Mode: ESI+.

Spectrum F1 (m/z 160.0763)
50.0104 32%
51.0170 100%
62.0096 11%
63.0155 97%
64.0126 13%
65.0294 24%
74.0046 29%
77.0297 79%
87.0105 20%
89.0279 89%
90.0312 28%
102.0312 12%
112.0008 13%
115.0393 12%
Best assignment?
Best ion formula, uncertain: C10H10NO+. Some main peaks are unassigned, so the spectrum may be mixed. Eluted at 1.1 min.

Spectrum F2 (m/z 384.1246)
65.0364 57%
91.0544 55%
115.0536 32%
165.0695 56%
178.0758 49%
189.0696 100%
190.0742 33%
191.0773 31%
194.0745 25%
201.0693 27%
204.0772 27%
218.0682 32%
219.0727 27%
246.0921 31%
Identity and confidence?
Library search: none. Formula: undetermined. Low-mass fragments fit 91.0544 C7H7+. Eluted at 1.3 min.

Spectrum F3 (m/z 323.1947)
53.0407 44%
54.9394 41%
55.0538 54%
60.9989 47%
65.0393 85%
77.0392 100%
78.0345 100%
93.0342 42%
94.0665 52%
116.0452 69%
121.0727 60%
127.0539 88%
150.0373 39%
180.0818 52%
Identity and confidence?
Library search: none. Tentative formulas, best first: C17H27N2O4+ (score 0.25, explains 61%). Low-mass fragments fit 94.0665 C6H8N+, 77.0392 C6H5+, 65.0393 C5H5+, 55.0538 C4H7+. Eluted at 1.4 min.

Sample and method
Organism or sample type: Antarctic bacteria
MS platform: Agilent QTOF
Study: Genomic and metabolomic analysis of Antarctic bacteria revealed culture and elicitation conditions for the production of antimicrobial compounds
Tags: Metabolome, Antarctic, Bacteria
Repository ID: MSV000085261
